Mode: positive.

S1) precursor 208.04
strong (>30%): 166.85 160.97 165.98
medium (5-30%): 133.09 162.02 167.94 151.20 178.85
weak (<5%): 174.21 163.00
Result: Likely inorganic or metal-containing ion. This scan alone may not settle the call. Confidence 0.78. RT = 10.0 min

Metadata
Sample origin: Thalassiosira pseudonana
Instrument: Thermo Scientific LTQ FT Ultra
Extract: 90:10 water:acetonitrile
Method: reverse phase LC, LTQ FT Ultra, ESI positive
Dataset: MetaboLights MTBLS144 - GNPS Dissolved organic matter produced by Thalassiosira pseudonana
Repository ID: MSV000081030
